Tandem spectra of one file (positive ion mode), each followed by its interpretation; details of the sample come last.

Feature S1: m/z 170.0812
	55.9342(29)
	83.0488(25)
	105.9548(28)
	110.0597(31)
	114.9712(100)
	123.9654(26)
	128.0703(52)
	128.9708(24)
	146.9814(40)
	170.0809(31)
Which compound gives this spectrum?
Best ion formula, uncertain: C8H12NO3+. Elutes at 931 s.

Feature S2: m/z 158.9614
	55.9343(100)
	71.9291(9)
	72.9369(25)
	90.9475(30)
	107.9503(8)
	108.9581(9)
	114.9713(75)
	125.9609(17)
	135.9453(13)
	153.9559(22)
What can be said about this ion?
Reads as inorganic or metal-containing ion. Estimated probability 0.80. Elutes at 934 s.

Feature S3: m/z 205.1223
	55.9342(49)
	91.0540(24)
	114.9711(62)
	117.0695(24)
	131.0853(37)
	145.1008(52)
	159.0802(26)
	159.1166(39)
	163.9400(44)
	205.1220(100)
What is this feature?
The ion is C13H17O2+. Estimated probability 0.97. Elutes at 940 s.
Annotated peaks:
- m/z 91.0540 C7H7+
- m/z 117.0695 C9H9+
- m/z 131.0853 C10H11+
- m/z 145.1008 C11H13+
- m/z 159.0802 C11H11O+
- m/z 159.1166 C12H15+
- m/z 205.1220 C13H17O2+ precursor

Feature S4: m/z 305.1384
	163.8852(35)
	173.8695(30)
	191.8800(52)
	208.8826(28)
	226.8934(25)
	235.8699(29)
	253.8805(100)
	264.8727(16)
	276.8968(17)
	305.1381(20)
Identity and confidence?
Best ion formula, uncertain: C17H21O5+. The call may need more than this one scan. Much of the strong signal is not assigned to this ion. Elutes at 941 s.

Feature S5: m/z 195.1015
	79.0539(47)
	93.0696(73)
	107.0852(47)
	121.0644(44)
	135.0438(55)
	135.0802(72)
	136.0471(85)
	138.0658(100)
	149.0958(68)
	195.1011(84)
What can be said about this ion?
Ion C11H15O3+, likely [M+H]+ of C11H14O3; structure open. Estimated probability 0.87. Elutes at 941 s.
Annotated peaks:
- m/z 79.0539 C6H7+
- m/z 93.0696 C7H9+
- m/z 107.0852 C8H11+
- m/z 121.0644 C8H9O+
- m/z 135.0438 C8H7O2+
- m/z 135.0802 C9H11O+
- m/z 149.0958 C10H13O+
- m/z 195.1011 C11H15O3+ precursor

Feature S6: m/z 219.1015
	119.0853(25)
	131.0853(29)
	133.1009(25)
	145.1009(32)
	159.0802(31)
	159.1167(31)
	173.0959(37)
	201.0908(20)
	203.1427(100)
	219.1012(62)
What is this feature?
The ion is C13H15O3+. Estimated probability 1.00. Elutes at 942 s.
Annotated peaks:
- m/z 119.0853 C9H11+
- m/z 131.0853 C10H11+
- m/z 133.1009 C10H13+
- m/z 145.1009 C11H13+
- m/z 159.0802 C11H11O+
- m/z 173.0959 C12H13O+
- m/z 201.0908 C13H13O2+
- m/z 219.1012 C13H15O3+ precursor

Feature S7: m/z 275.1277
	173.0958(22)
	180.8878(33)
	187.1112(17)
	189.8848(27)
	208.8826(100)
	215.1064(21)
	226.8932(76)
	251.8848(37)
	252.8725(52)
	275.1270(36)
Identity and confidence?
Best ion formula, uncertain: C16H19O4+. The call may need more than this one scan. Much of the strong signal is not assigned to this ion. Elutes at 942 s.

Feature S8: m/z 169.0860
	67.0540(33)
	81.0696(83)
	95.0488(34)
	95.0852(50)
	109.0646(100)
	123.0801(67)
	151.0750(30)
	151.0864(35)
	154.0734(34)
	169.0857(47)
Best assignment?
Ion C9H13O3+, likely [M+H]+ of C9H12O3; structure open. A better scan would help confirm this. Estimated probability 0.79. Elutes at 947 s.
Annotated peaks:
- m/z 67.0540 C5H7+
- m/z 81.0696 C6H9+
- m/z 95.0488 C6H7O+
- m/z 95.0852 C7H11+
- m/z 109.0646 C7H9O+
- m/z 123.0801 C8H11O+
- m/z 151.0750 C9H11O2+
- m/z 169.0857 C9H13O3+ precursor
Ranked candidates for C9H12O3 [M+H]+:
- Epoxyoxophorone, CC1(C)CC(=O)C2OC2(C)C1=O, p=14%
- 8-oxaspiro[4.5]decane-7,9-dione, O=C1CC2(CCCC2)CC(=O)O1, p=5%
- 4,5,8,9-tetrahydro-3H-oxecine-2,10-dione, O=C1CCC=CCCCC(=O)O1, p=3%
- 4-cyclobutyloxane-2,6-dione, O=C1CC(C2CCC2)CC(=O)O1, p=3%
- none of these, p=75%

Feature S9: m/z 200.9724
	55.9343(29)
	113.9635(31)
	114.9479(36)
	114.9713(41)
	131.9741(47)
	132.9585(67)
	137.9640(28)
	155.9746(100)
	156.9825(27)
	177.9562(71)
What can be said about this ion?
Reads as inorganic or metal-containing ion. Estimated probability 0.80. Elutes at 950 s.

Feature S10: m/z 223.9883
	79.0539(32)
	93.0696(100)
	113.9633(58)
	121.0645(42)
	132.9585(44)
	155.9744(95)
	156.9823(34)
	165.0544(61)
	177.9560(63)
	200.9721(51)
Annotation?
Reads as inorganic or metal-containing ion. Estimated probability 0.80. Elutes at 951 s.

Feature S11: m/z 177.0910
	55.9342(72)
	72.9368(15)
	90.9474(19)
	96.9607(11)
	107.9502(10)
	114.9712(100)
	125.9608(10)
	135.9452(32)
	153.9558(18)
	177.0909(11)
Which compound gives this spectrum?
The ion is C11H13O2+. This ion alone may not settle the call. Much of the strong signal is not assigned to this ion. Elutes at 954 s.

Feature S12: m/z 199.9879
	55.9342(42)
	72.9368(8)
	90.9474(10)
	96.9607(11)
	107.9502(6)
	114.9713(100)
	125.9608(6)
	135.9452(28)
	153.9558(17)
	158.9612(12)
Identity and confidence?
Reads as inorganic or metal-containing ion. Estimated probability 0.80. Elutes at 954 s.

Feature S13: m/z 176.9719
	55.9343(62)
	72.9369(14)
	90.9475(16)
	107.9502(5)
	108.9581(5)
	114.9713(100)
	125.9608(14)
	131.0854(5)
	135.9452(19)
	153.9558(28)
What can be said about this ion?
Reads as inorganic or metal-containing ion. Estimated probability 0.80. Elutes at 954 s.

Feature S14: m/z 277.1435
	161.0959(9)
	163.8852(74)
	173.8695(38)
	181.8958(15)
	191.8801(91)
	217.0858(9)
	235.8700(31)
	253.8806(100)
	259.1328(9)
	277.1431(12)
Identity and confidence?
Best ion formula, uncertain: C16H21O4+. The call may need more than this one scan. Much of the strong signal is not assigned to this ion. Elutes at 955 s.

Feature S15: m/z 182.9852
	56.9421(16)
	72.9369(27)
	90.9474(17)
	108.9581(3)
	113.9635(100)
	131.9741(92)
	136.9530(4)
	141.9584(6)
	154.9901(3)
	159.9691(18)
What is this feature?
Reads as inorganic or metal-containing ion. Estimated probability 0.80. Elutes at 958 s.

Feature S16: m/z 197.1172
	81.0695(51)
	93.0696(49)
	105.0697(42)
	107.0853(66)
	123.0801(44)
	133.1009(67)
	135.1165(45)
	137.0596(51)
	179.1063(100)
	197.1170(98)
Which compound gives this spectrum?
Tentatively Loliolide, CC1(C)CC(O)CC2(C)OC(=O)C=C12 (C11H16O3, [M+H]+). Estimated probability 0.65. Elutes at 959 s.
Annotated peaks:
- m/z 81.0695 C6H9+
- m/z 93.0696 C7H9+
- m/z 105.0697 C8H9+
- m/z 107.0853 C8H11+
- m/z 123.0801 C8H11O+
- m/z 133.1009 C10H13+
- m/z 135.1165 C10H15+
- m/z 137.0596 C8H9O2+
- m/z 179.1063 C11H15O2+
- m/z 197.1170 C11H17O3+ precursor
Ranked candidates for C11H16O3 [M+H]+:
- Loliolide, CC1(C)CC(O)CC2(C)OC(=O)C=C12, p=65%
- none of these, p=35%

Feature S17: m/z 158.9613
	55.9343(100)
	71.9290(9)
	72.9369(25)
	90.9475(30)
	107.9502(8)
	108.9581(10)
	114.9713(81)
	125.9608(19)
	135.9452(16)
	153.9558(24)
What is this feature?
Reads as inorganic or metal-containing ion. Estimated probability 0.80. Elutes at 962 s.

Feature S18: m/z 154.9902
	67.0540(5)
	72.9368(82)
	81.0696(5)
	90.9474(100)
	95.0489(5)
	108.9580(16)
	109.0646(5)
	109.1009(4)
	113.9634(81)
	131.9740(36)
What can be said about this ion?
Reads as inorganic or metal-containing ion. Estimated probability 0.80. Elutes at 963 s.

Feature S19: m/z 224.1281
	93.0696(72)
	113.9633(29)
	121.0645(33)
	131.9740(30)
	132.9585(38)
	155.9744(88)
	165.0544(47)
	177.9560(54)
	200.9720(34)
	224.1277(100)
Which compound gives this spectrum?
Best ion formula, uncertain: C12H18NO3+. Much of the strong signal is not assigned to this ion. Elutes at 963 s.

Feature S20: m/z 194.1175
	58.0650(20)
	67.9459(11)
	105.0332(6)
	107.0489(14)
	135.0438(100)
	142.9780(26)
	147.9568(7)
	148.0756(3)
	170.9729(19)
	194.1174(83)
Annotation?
Ion C11H16NO2+, likely [M+H]+ of C11H15NO2; structure open. Estimated probability 0.82. Elutes at 964 s.
Annotated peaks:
- m/z 58.0650 C3H8N+
- m/z 105.0332 C7H5O+
- m/z 107.0489 C7H7O+
- m/z 135.0438 C8H7O2+
- m/z 194.1174 C11H16NO2+ precursor

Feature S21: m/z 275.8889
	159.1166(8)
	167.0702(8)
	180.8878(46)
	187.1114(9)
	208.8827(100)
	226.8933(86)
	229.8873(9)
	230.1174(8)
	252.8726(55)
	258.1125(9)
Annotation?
Reads as inorganic or metal-containing ion. Estimated probability 0.80. Elutes at 964 s.

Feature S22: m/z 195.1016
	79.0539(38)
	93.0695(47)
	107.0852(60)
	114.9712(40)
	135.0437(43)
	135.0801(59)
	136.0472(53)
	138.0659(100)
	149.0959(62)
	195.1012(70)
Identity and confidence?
Ion C11H15O3+, likely [M+H]+ of C11H14O3; structure open. Estimated probability 0.87. Elutes at 965 s.
Annotated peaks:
- m/z 79.0539 C6H7+
- m/z 93.0695 C7H9+
- m/z 107.0852 C8H11+
- m/z 135.0437 C8H7O2+
- m/z 135.0801 C9H11O+
- m/z 149.0959 C10H13O+
- m/z 195.1012 C11H15O3+ precursor

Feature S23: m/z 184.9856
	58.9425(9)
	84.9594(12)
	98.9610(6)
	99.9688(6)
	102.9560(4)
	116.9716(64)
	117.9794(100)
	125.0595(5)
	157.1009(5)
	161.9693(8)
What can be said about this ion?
Reads as inorganic or metal-containing ion. Estimated probability 0.80. Elutes at 966 s.

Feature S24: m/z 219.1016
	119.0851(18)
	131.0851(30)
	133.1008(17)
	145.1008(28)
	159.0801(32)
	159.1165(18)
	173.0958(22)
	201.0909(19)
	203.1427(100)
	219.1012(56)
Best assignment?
The ion is C13H15O3+. Estimated probability 1.00. Elutes at 969 s.
Annotated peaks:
- m/z 119.0851 C9H11+
- m/z 131.0851 C10H11+
- m/z 133.1008 C10H13+
- m/z 145.1008 C11H13+
- m/z 159.0801 C11H11O+
- m/z 173.0958 C12H13O+
- m/z 201.0909 C13H13O2+
- m/z 219.1012 C13H15O3+ precursor

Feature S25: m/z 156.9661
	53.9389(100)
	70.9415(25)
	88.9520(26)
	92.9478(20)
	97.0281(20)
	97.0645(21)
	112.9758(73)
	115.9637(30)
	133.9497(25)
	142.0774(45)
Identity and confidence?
Reads as inorganic or metal-containing ion. A better scan would help confirm this. Estimated probability 0.78. Elutes at 970 s.

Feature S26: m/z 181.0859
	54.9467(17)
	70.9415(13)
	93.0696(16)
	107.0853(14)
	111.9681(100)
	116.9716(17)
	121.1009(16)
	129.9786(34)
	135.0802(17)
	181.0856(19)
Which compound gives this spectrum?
Best ion formula, uncertain: C10H13O3+. Much of the strong signal is not assigned to this ion. Elutes at 972 s.

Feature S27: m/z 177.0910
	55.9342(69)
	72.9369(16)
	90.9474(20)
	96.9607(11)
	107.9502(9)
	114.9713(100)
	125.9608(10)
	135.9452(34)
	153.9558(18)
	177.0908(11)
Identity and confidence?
The ion is C11H13O2+. This ion alone may not settle the call. Much of the strong signal is not assigned to this ion. Elutes at 975 s.

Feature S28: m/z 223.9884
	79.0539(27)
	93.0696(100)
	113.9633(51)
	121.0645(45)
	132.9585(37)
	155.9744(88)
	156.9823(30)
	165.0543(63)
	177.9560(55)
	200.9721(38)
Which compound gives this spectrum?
Reads as inorganic or metal-containing ion. Estimated probability 0.80. Elutes at 980 s.

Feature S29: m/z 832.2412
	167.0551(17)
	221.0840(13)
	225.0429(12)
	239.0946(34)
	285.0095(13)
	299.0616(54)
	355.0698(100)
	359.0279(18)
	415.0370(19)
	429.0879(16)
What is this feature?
Reads as siloxane background ion. Estimated probability 0.95. Elutes at 980 s.

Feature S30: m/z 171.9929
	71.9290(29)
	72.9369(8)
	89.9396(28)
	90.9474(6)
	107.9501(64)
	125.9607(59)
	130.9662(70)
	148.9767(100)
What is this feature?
Reads as inorganic or metal-containing ion. Estimated probability 0.80. Elutes at 983 s.

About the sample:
Acquired on: Orbitrap Fusion Lumos
Preparation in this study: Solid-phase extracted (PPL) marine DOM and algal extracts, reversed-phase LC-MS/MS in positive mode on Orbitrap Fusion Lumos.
Material: marine dissolved organic matter
Method: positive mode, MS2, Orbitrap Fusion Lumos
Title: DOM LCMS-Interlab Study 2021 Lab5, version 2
